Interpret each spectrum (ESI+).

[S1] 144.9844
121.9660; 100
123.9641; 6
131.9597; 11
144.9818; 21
Best ion formula, uncertain: C5H2N2NaS+. This scan alone may not settle the call. Some main peaks are unassigned, so the spectrum may be mixed. Retention 9.9 min.

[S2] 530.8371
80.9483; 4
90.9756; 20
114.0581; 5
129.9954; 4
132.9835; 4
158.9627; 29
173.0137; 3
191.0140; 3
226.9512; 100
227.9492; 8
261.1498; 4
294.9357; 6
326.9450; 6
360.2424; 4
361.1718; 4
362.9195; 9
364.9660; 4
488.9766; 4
Likely inorganic or metal-containing ion. (p = 0.80). Retention 9.9 min.

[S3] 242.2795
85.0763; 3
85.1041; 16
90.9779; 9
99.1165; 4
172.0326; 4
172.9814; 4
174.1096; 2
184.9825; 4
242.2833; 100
Unassigned. Retention 9.8 min.

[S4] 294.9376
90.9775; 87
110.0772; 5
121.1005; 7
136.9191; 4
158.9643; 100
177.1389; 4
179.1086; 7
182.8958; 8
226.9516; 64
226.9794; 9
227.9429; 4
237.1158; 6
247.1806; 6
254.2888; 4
Likely inorganic or metal-containing ion. (p = 0.80). Retention 9.6 min.

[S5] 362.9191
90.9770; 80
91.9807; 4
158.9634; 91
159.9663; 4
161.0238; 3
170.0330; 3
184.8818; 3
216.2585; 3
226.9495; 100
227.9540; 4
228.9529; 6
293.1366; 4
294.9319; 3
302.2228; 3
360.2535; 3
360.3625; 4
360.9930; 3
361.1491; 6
Likely inorganic or metal-containing ion. (p = 0.80). Retention 10.1 min.

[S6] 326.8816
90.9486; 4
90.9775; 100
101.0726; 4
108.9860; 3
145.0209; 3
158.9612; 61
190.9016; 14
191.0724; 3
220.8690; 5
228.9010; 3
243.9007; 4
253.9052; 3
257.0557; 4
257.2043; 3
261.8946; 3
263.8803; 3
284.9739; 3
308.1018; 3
Likely inorganic or metal-containing ion. (p = 0.80). Retention 9.9 min.

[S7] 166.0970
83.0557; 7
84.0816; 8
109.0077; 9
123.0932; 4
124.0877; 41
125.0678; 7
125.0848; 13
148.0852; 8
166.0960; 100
Precursor loses H2O to 148.0852. Tentative formulas, best first: C8H12N3O+ (49% of fragment height). The first would be C8H11N3O as [M+H]+. If C8H12N3O+: assigned ions: 124.0877 C6H10N3+, 84.0816 C5H10N+. Retention 9.9 min.

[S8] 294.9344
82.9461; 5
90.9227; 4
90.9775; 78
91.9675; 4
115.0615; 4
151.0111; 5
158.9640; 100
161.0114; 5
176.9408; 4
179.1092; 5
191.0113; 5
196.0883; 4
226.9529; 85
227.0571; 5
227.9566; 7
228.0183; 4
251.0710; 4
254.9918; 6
Likely inorganic or metal-containing ion. (p = 0.80). Retention 10.1 min.

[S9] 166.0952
84.0411; 7
109.0739; 5
121.9740; 5
124.0879; 43 C6H10N3+
125.0710; 10 C6H9N2O+
125.0915; 9
148.0863; 3 C8H10N3+
149.0702; 5 C8H9N2O+
166.0973; 100 C8H12N3O+ precursor
Likely formula C8H11N3O ([M+H]+, ion C8H12N3O+). (p = 0.86). Retention 9.5 min.
Ranked candidates for C8H11N3O [M+H]+: CC(=O)Nc1ccc(C)c(N)n1 (in silico): 0.08; CC(=O)Nc1cc(C)cc(N)n1 (in silico): 0.04; CC(=O)Nc1nc(N)ccc1C (in silico): 0.03; something else: 0.85

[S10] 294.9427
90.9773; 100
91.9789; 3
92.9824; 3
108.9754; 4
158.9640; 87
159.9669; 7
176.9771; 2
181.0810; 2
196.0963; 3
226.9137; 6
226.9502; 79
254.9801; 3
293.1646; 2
Probably not a sample metabolite as such: salt cluster ion, C4O4F6Na3+. (p = 0.97). Retention 9.9 min.

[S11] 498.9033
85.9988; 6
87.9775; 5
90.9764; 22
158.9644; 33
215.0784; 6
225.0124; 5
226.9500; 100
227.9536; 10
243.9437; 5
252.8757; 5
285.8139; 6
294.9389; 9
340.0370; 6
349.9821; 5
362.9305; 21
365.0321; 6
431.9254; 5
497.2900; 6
Likely inorganic or metal-containing ion. (p = 0.80). Retention 9.9 min.

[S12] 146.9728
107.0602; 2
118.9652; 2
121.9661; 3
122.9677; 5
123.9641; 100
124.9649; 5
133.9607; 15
Likely inorganic or metal-containing ion. (p = 0.80). Retention 9.6 min.

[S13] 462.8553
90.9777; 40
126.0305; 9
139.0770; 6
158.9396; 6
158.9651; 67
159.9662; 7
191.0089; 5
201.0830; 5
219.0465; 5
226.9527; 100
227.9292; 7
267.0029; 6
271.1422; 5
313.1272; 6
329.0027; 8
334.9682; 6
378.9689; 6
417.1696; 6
Likely inorganic or metal-containing ion. (p = 0.80). Retention 9.6 min.

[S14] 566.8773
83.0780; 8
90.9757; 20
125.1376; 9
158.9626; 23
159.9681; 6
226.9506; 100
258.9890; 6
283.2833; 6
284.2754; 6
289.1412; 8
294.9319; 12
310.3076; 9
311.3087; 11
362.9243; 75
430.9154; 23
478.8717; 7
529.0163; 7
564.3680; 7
Likely inorganic or metal-containing ion. This scan alone may not settle the call. (p = 0.69). Retention 10.1 min.

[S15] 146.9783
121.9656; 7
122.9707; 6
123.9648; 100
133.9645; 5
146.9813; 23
Likely inorganic or metal-containing ion. (p = 0.80). Retention 9.5 min.

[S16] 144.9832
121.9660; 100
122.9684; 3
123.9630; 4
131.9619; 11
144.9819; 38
Best ion formula, uncertain: C5H2N2NaS+. This scan alone may not settle the call. Some main peaks are unassigned, so the spectrum may be mixed. Retention 9.5 min.

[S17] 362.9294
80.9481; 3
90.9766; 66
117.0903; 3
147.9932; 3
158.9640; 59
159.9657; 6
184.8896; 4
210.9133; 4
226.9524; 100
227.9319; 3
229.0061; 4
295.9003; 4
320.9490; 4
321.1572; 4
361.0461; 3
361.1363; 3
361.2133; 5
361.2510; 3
Likely inorganic or metal-containing ion. (p = 0.80). Retention 9.7 min.

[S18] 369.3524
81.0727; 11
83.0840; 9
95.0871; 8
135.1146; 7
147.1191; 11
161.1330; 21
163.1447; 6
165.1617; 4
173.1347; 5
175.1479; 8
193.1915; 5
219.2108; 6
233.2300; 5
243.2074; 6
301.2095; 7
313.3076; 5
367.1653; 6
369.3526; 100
Best ion formula, uncertain: C27H45+. Retention 9.5 min.

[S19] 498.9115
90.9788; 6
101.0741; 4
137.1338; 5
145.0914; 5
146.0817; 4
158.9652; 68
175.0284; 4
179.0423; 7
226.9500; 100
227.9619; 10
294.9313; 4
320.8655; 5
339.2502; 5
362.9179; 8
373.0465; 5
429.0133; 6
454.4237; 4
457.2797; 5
Likely inorganic or metal-containing ion. (p = 0.80). Retention 9.9 min.

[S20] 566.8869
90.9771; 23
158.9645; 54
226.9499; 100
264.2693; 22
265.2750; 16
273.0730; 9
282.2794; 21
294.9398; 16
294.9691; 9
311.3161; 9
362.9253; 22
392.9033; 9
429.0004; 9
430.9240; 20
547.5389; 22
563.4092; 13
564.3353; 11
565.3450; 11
Likely inorganic or metal-containing ion. This scan alone may not settle the call. (p = 0.60). Retention 9.8 min.

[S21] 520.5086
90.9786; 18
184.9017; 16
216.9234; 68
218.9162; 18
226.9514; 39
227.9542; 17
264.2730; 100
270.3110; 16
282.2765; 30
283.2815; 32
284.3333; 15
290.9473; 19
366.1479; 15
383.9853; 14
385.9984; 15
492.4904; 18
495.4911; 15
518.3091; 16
Best ion formula, uncertain: C34H66NO2+. Some main peaks are unassigned, so the spectrum may be mixed. Retention 9.7 min.

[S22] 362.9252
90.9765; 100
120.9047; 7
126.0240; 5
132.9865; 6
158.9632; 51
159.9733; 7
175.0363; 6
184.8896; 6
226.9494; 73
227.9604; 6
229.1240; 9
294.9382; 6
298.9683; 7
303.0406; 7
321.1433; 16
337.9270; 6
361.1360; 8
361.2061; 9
Likely inorganic or metal-containing ion. (p = 0.80). Retention 9.6 min.

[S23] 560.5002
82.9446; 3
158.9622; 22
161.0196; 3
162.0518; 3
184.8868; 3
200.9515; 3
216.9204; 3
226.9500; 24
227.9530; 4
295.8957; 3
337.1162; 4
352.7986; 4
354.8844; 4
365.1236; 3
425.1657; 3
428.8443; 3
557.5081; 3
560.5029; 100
Best ion formula, uncertain: C36H66NO3+. This scan alone may not settle the call. Retention 9.7 min.

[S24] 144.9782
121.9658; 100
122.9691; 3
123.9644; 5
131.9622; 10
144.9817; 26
Likely inorganic or metal-containing ion. (p = 0.80). Retention 9.6 min.

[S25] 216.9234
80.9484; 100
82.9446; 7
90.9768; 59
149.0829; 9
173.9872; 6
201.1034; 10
Likely inorganic or metal-containing ion. (p = 0.80). Retention 9.7 min.

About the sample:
Organism: Homo sapiens
MS platform: impact
Preparation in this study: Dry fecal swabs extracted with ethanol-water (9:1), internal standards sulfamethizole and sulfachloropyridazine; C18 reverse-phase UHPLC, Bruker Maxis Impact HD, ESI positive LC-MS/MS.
Extract: ethanol-water (9:1)
Clinical group: healthy
Method: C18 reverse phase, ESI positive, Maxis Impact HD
Time: day 12
Material: feces
Project: Malawi Legume Study
Tags: Stool, metabolomics
